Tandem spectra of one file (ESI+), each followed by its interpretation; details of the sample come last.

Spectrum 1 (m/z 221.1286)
203.118[100%] "C12H15N2O+ (loss of H2O)"
221.129[17%] "C12H17N2O2+ precursor"
175.087[9%] "C10H11N2O+ (loss of C2H6O)"
161.096[7%] "C11H13O+ (loss of CH4N2O)"
203.067[6%]
175.111[6%]
133.076[5%] "C8H9N2+ (loss of C4H8O2)"
147.080[4%] "C10H11O+ (loss of C2H6N2O)"
133.101[4%] "C10H13+ (loss of C2H4N2O2)"
175.074[4%] "C11H11O2+ (loss of CH6N2)"
175.123[4%]
119.085[4%]
161.071[3%]
179.108[3%]
161.059[3%]
105.070[3%]
147.117[3%]
157.101[3%]
135.055[3%]
145.076[2%]
137.060[2%]
-> Ion C12H17N2O2+, likely [M+H]+ of C12H16N2O2; structure open. This scan alone may not settle the call. Estimated probability 0.76. It comes off at 5.2 min.

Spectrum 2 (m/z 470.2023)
435.167[100%]
417.153[57%]
389.161[52%] "C21H25O7+ (loss of CH7NO3)"
407.178[42%] "C17H29NO10+•"
453.184[38%]
371.149[35%] "C21H23O6+ (loss of CH9NO4)"
407.132[31%]
399.138[25%]
329.138[24%] "C19H21O5+ (loss of C3H11NO5)"
343.153[23%] "C20H23O5+ (loss of C2H9NO5)"
361.165[22%] "C20H25O6+ (loss of C2H7NO4)"
435.119[21%]
375.144[21%] "C20H23O7+ (loss of C2H9NO3)"
325.143[20%] "C20H21O4+ (loss of C2H11NO6)"
109.065[19%] "C7H9O+"
347.150[18%] "C19H23O6+ (loss of C3H9NO4)"
453.133[18%]
389.121[18%]
125.059[17%] "C7H9O2+"
301.143[17%] "C18H21O4+ (loss of C4H11NO6)"
189.091[17%] "C12H13O2+"
283.133[17%]
-> The ion is C22H32NO10+. Estimated probability 0.97. It comes off at 5.2 min.

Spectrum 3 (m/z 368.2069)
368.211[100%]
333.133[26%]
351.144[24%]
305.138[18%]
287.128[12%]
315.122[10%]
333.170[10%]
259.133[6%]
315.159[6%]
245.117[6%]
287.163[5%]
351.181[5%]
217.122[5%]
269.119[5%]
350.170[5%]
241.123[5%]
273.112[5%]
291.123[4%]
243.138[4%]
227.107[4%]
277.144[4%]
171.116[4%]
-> Precursor loses NH3 to 351.181, H2O + NH3 to 333.170, C3H9NO2 to 277.144. Small ions: 171.116 C13H15+. It comes off at 5.2 min.

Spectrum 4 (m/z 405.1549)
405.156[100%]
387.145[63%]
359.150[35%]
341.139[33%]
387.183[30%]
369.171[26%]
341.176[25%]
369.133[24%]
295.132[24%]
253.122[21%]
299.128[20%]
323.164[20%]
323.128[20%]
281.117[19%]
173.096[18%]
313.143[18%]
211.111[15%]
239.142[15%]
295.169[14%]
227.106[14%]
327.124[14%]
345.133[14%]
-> Probably not a sample metabolite as such: calcium adduct ion, CaC15H29N2O8+. Estimated probability 0.69. It comes off at 5.2 min.

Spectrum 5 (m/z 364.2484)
364.249[100%] "C21H34NO4+ precursor"
203.106[18%] "C13H15O2+ (loss of C8H19NO2)"
346.238[15%] "C21H32NO3+ (loss of H2O)"
161.096[11%] "C11H13O+"
126.128[5%] "C8H16N+"
347.149[3%]
329.138[3%]
346.168[3%]
114.091[3%] "C6H12NO+"
175.112[2%] "C12H15O+ (loss of C9H19NO3)"
346.130[2%]
328.157[2%]
283.132[1%]
301.143[1%]
124.112[1%] "C8H14N+"
318.173[1%]
107.086[1%] "C8H11+"
300.163[1%]
119.085[1%] "C9H11+"
255.138[1%]
311.128[1%]
300.127[1%]
-> Ion C21H34NO4+, likely [M+H]+ of C21H33NO4; structure open. Estimated probability 0.86. It comes off at 5.2 min.

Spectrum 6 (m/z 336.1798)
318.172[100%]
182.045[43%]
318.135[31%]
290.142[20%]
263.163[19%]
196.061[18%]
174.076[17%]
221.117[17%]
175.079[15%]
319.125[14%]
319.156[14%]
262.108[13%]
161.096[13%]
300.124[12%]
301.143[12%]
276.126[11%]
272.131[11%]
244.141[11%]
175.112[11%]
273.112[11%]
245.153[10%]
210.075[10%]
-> Precursor loses H2O + NH3 to 301.143. Small ions: 174.076 C7H12NO4+. It comes off at 5.3 min.

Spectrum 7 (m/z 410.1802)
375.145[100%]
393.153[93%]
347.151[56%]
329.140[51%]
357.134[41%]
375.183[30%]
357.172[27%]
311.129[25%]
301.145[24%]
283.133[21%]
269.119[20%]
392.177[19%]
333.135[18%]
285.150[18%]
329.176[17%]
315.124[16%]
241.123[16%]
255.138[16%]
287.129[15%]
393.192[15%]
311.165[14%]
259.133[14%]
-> Ion C20H28NO8+, likely [M+NH4]+ of C20H24O8; structure open. It comes off at 5.4 min.

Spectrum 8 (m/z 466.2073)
431.173[100%]
89.060[78%] "C4H9O2+"
103.039[70%] "C4H7O3+"
449.186[67%]
413.157[59%]
385.165[56%] "C22H25O6+ (loss of CH7NO3)"
403.179[53%]
133.086[52%] "C6H13O3+"
367.154[42%] "C22H23O5+ (loss of CH9NO4)"
431.126[30%]
339.159[30%] "C21H23O4+ (loss of C2H9NO5)"
297.149[26%] "C19H21O3+ (loss of C4H11NO6)"
357.171[24%]
87.044[23%] "C4H7O2+"
343.155[23%] "C20H23O5+ (loss of C3H9NO4)"
371.149[23%] "C21H23O6+ (loss of C2H9NO3)"
385.125[20%]
403.136[20%]
413.201[20%]
109.065[20%] "C7H9O+"
123.080[19%] "C8H11O+"
325.144[19%] "C20H21O4+ (loss of C3H11NO5)"
-> Best ion formula, uncertain: C23H32NO9+. Estimated probability 0.84. It comes off at 5.5 min.

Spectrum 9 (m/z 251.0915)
205.086[100%] "C12H13O3+ (loss of CH2O2)"
177.055[77%] "C10H9O3+ (loss of C3H6O2)"
233.117[42%]
251.091[29%] "C13H15O5+ precursor"
233.082[19%] "C13H13O4+ (loss of H2O)"
205.121[19%]
191.070[18%] "C11H11O3+ (loss of C2H4O2)"
178.062[11%] "C10H10O3+•"
163.075[10%] "C10H11O2+ (loss of C3H4O3)"
187.075[8%] "C12H11O2+ (loss of CH2O2 + H2O)"
145.101[8%] "C11H13+ (loss of C2H2O5)"
191.106[7%]
187.112[7%]
159.117[7%]
163.112[6%] "C11H15O+ (loss of C2O4)"
233.151[5%]
107.085[5%] "C8H11+ (loss of C5H4O5)"
149.096[5%] "C10H13O+ (loss of C3H2O4)"
165.055[5%] "C9H9O3+ (loss of C4H6O2)"
105.070[5%] "C8H9+ (loss of C5H6O5)"
215.107[5%]
95.086[5%] "C7H11+ (loss of C6H4O5)"
-> Ion C13H15O5+, likely [M+H]+ of C13H14O5; structure open. Estimated probability 0.84. It comes off at 5.5 min.
Chance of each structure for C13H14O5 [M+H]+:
0.19 CC1=C2C(=COC(C)C2C)C(=O)C(C(=O)O)C1=O
0.04 CC(=O)c1cc2c(cc1O)OC(C(C)C(=O)O)C2 (in silico)
0.03 CC(=O)c1cc2c(cc1O)CC(C(C)C(=O)O)O2 (in silico)
0.74 not listed

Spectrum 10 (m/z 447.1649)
429.146[100%]
401.156[50%]
411.186[46%]
429.207[45%]
383.190[45%]
267.066[42%] "C16H11O4+ (loss of C7H16O5)"
109.065[38%] "C7H9O+"
181.049[36%] "C9H9O4+"
383.144[35%]
123.080[34%] "C8H11O+"
135.081[33%] "C9H11O+"
295.133[31%] "C19H19O3+ (loss of C4H8O6)"
365.138[31%] "C22H21O5+ (loss of CH6O4)"
161.096[31%] "C11H13O+"
341.138[31%] "C20H21O5+ (loss of C3H6O4)"
177.091[30%] "C11H13O2+"
369.131[30%]
167.071[29%] "C9H11O3+"
365.175[29%]
411.135[27%]
355.155[26%] "C21H23O5+ (loss of C2H4O4)"
253.124[26%]
-> Best ion formula, uncertain: C23H27O9+. Estimated probability 0.58. It comes off at 5.5 min.

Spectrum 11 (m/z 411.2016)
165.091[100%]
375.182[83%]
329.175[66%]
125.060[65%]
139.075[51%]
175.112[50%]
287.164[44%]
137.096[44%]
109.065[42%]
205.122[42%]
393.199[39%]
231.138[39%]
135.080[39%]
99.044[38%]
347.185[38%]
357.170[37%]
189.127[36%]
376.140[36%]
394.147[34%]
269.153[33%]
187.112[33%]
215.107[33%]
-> Precursor loses 3 H2O to 357.170, CH2O2 + H2O to 347.185, C6H12O6 to 231.138. Small ions: 165.091 C10H13O2+, 139.075 C8H11O2+, 137.096 C9H13O+, 135.080 C9H11O+, 125.060 C7H9O2+, 109.065 C7H9O+, 99.044 C5H7O2+. It comes off at 5.8 min.

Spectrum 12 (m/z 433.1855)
433.186[100%] "C23H29O8+ precursor"
415.175[57%] "C23H27O7+ (loss of H2O)"
369.172[33%]
387.186[32%]
397.162[29%]
351.159[24%] "C22H23O4+ (loss of CH6O4)"
123.080[24%] "C8H11O+"
281.153[21%] "C19H21O2+ (loss of C4H8O6)"
323.164[21%] "C21H23O3+ (loss of C2H6O5)"
327.159[20%] "C20H23O4+ (loss of C3H6O4)"
309.149[20%] "C20H21O3+ (loss of C3H8O5)"
355.154[20%] "C21H23O5+ (loss of C2H6O3)"
173.096[19%] "C12H13O+"
387.143[19%] "C21H23O7+ (loss of C2H6O)"
373.167[19%]
253.122[18%] "C17H17O2+ (loss of C6H12O6)"
267.138[18%] "C18H19O2+ (loss of C5H10O6)"
161.096[18%] "C11H13O+"
341.175[17%] "C21H25O4+ (loss of C2H4O4)"
135.080[17%] "C9H11O+"
397.203[17%]
295.132[16%] "C19H19O3+ (loss of C4H10O5)"
-> Ion C23H29O8+, likely [M+H]+ of C23H28O8; structure open. Estimated probability 0.84. It comes off at 5.8 min.

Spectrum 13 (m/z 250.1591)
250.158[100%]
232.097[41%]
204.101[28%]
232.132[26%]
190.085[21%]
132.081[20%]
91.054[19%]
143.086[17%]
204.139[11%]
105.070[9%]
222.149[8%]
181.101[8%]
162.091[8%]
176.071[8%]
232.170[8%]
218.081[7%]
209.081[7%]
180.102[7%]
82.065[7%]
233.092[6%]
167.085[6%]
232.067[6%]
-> Best ion formula, uncertain: C18H20N+. It comes off at 5.8 min.

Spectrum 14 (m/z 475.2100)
207.092[100%] "C14H11N2+"
235.098[81%] "C14H11N4+"
99.044[41%] "C5H7O2+"
360.145[36%] "C20H18N5O2+ (loss of C5H9NO2)"
180.081[14%] "C13H10N+"
116.071[12%] "C5H10NO2+"
190.065[9%] "C14H8N+"
98.060[8%] "C5H8NO+"
206.084[8%]
457.185[8%]
411.178[5%] "C20H23N6O4+ (loss of C5H4)"
223.095[5%]
439.170[5%]
429.193[5%]
149.096[4%] "C10H13O+"
135.080[4%] "C9H11O+"
109.065[4%] "C7H9O+"
252.124[4%]
173.096[4%]
123.080[4%]
163.075[4%]
83.049[4%]
-> Ion C25H27N6O4+, likely [M+H]+ of C25H26N6O4; structure open. Estimated probability 0.89. It comes off at 6.0 min.

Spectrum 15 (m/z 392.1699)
375.144[100%] "C20H23O7+ (loss of NH3)"
357.133[60%] "C20H21O6+ (loss of H2O + NH3)"
357.171[35%]
392.170[32%] "C20H26NO7+ precursor"
315.123[29%] "C18H19O5+ (loss of C2H7NO2)"
375.182[28%]
329.138[27%] "C19H21O5+ (loss of CH5NO2)"
149.023[25%] "C8H5O3+"
374.161[24%]
346.170[16%]
339.159[15%]
311.128[14%] "C19H19O4+ (loss of CH7NO3)"
374.200[14%]
339.122[13%] "C20H19O5+ (loss of 2 H2O + NH3)"
150.027[13%]
329.175[13%]
283.133[12%] "C18H19O3+ (loss of C2H7NO4)"
269.117[12%] "C17H17O3+ (loss of C3H9NO4)"
311.164[12%]
328.159[12%]
356.152[11%]
297.148[10%] "C19H21O3+ (loss of CH5NO4)"
-> Ion C20H26NO7+, likely [M+NH4]+ of C20H22O7; structure open. Estimated probability 0.76. It comes off at 6.1 min.

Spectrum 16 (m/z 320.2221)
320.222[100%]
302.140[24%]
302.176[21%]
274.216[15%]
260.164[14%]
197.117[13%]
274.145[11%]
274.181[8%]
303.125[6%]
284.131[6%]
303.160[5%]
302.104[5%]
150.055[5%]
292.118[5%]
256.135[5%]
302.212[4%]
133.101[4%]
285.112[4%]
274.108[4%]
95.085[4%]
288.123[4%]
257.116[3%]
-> The ion is C19H30NO3+. It comes off at 6.1 min.

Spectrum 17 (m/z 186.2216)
186.222[100%] "C12H28N+ precursor"
102.128[31%] "C6H16N+ (loss of C6H12)"
85.101[24%] "C6H13+ (loss of C6H15N)"
93.070[8%]
133.101[5%]
108.044[4%]
163.115[2%]
107.085[2%]
81.070[2%]
126.055[2%]
105.070[1%]
123.117[1%]
107.073[1%]
93.037[1%]
109.101[1%]
91.054[1%]
79.021[1%]
98.060[1%]
116.071[1%]
111.080[1%]
151.112[1%]
168.066[1%]
-> The ion is C12H28N+. Likely class: Organonitrogen compounds. This scan alone may not settle the call. Estimated probability 0.97. It comes off at 6.2 min.

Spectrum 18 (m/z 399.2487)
151.075[100%] "C9H11O2+"
163.112[46%] "C11H15O+"
123.080[40%] "C8H11O+"
95.086[38%] "C7H11+"
164.115[35%]
197.117[35%] "C11H17O3+"
364.216[32%]
191.107[27%] "C12H15O2+"
179.107[22%] "C11H15O2+"
173.096[17%] "C12H13O+"
127.039[16%] "C6H7O3+"
109.065[16%] "C7H9O+"
121.101[15%] "C9H13+"
347.185[14%]
101.060[13%] "C5H9O2+"
107.086[13%] "C8H11+"
109.101[12%] "C8H13+"
145.101[12%] "C11H13+"
152.079[11%]
135.080[11%] "C9H11O+"
97.065[11%] "C6H9O+"
99.044[11%] "C5H7O2+"
-> Best ion formula, uncertain: C20H35N2O6+. Another ion of the same compound would help confirm this. Estimated probability 0.74. It comes off at 6.6 min.

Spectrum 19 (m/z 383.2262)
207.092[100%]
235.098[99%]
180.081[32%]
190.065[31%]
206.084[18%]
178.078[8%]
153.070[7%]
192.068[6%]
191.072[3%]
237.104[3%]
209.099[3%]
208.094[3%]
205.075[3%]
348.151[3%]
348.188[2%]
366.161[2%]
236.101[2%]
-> Best ion formula, uncertain: C20H32NO6+. The selected precursor is its M+1 isotope peak. It comes off at 6.6 min.

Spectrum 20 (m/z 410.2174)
273.112[100%]
375.180[54%] "C21H27O6+ (loss of H2O + NH3)"
393.153[33%]
393.192[32%] "C21H29O7+ (loss of NH3)"
375.142[31%]
213.091[31%] "C14H13O2+ (loss of C7H19NO5)"
329.175[27%] "C20H25O4+ (loss of CH7NO3)"
357.170[26%] "C21H25O5+ (loss of 2 H2O + NH3)"
259.096[26%]
347.148[25%] "C19H23O6+ (loss of C2H9NO)"
347.186[23%] "C20H27O5+ (loss of CH5NO2)"
315.122[22%] "C18H19O5+ (loss of C3H13NO2)"
315.159[15%] "C19H23O4+ (loss of C2H9NO3)"
333.133[14%] "C18H21O6+ (loss of C3H11NO)"
259.133[14%] "C16H19O3+ (loss of C5H13NO4)"
329.138[13%] "C19H21O5+ (loss of C2H11NO2)"
311.164[13%] "C20H23O3+ (loss of CH9NO4)"
269.153[12%] "C18H21O2+ (loss of C3H11NO5)"
245.117[11%] "C15H17O3+ (loss of C6H15NO4)"
287.128[11%]
339.159[11%] "C21H23O4+ (loss of H9NO3)"
283.169[10%] "C19H23O2+ (loss of C2H9NO5)"
-> Ion C21H32NO7+, likely [M+NH4]+ of C21H28O7; structure open. Estimated probability 0.92. It comes off at 6.7 min.

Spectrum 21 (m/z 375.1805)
375.180[100%] "C21H27O6+ precursor"
357.171[52%]
311.164[38%] "C20H23O3+ (loss of CH2O2 + H2O)"
329.175[32%] "C20H25O4+ (loss of CH2O2)"
283.169[22%] "C19H23O2+ (loss of C2H4O4)"
339.159[22%] "C21H23O4+ (loss of 2 H2O)"
235.132[21%] "C14H19O3+ (loss of C7H8O3)"
297.149[20%] "C19H21O3+ (loss of C2H6O3)"
269.154[17%] "C18H21O2+ (loss of C3H6O4)"
357.132[17%]
311.128[16%] "C19H19O4+ (loss of C2H8O2)"
273.112[15%] "C16H17O4+ (loss of C5H10O2)"
227.107[15%] "C15H15O2+ (loss of C6H12O4)"
329.138[15%] "C19H21O5+ (loss of C2H6O)"
315.159[14%] "C19H23O4+ (loss of C2H4O2)"
357.205[14%]
241.122[14%] "C16H17O2+ (loss of C5H10O4)"
265.159[14%] "C19H21O+ (loss of C2H6O5)"
293.154[14%] "C20H21O2+ (loss of CH6O4)"
173.096[13%] "C12H13O+"
135.080[13%] "C9H11O+"
145.101[13%] "C11H13+"
-> Ion C21H27O6+, likely [M+H]+ of C21H26O6; structure open. Estimated probability 0.84. It comes off at 6.7 min.
Chance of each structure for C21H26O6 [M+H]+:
0.07 CC(C)C12OC1(C)C1OC13C1(C)CCC4=C(COC4=O)C1CC1OC13C2O
0.05 CC(C)C12OC1C1OC13C1(C)CCC4=C(COC4=O)C1C1CC3(O1)C2(C)O
0.04 CC(C)C12OC1C1OC13C1(OC1CC1(C)C4=C(CCC13C)C(=O)OC4)C2O
0.84 not listed

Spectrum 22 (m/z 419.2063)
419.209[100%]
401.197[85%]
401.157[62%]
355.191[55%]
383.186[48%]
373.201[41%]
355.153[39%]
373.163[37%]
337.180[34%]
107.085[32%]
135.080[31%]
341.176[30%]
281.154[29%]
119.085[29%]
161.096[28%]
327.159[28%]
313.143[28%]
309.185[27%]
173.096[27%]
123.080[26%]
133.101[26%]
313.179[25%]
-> Precursor loses CH2O2 to 373.201, C2H6O to 373.163, CH2O2 + H2O to 355.191. Small ions: 135.080 C9H11O+, 133.101 C10H13+, 123.080 C8H11O+, 119.085 C9H11+, 107.085 C8H11+. It comes off at 6.7 min.

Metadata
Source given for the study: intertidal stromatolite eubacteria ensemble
MS platform: Q Exactive
Preparation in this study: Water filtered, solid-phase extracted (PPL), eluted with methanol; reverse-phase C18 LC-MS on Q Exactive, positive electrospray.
Site: S1
Method: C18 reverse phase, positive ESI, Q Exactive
Setting: stromatolite barrage pool
Material: pool water (dissolved organic matter)
Extract: methanol (100%)
Data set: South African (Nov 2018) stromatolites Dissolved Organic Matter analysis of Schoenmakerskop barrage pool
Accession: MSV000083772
